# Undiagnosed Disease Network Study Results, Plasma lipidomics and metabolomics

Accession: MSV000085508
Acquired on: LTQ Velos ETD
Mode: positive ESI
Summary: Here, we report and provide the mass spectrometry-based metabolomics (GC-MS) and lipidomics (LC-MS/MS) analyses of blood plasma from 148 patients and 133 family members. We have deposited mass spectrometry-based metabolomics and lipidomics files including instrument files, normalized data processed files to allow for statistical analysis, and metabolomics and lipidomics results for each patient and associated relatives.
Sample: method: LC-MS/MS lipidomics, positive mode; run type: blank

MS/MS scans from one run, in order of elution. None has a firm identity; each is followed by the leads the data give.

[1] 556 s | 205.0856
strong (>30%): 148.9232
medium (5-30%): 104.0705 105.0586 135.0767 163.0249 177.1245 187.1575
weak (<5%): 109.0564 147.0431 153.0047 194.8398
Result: Tentative composition C12H13O3+. A better scan would help confirm this. Some main peaks are unassigned, so the spectrum may be mixed.

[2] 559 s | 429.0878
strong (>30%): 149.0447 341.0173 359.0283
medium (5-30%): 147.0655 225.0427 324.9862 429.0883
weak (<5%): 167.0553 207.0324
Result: Reads as siloxane background ion. (p = 0.95)

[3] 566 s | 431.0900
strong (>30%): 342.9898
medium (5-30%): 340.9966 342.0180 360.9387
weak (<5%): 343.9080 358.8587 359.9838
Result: Reads as inorganic or metal-containing ion. A better scan would help confirm this. (p = 0.76)

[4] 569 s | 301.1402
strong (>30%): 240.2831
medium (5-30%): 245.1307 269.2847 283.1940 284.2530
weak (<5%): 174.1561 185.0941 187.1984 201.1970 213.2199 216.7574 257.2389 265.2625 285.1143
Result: Tentative composition C16H22NaO4+. A better scan would help confirm this.

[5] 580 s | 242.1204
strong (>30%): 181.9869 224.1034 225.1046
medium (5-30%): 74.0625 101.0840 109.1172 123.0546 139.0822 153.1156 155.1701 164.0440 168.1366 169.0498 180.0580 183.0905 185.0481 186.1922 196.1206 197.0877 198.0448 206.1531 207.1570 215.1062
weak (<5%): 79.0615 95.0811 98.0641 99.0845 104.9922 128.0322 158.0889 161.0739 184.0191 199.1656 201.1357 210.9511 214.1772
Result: Tentative composition C12H20NO2S+. A better scan would help confirm this. Some main peaks are unassigned, so the spectrum may be mixed.

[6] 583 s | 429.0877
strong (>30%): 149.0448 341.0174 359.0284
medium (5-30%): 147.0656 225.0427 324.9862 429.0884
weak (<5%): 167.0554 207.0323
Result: Reads as siloxane background ion. (p = 0.95)

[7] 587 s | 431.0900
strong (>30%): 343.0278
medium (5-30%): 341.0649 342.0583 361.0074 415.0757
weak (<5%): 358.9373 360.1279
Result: Reads as inorganic or metal-containing ion. A better scan would help confirm this. (p = 0.71)

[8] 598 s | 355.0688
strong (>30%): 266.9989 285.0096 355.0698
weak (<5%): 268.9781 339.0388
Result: Reads as siloxane background ion. (p = 0.95)
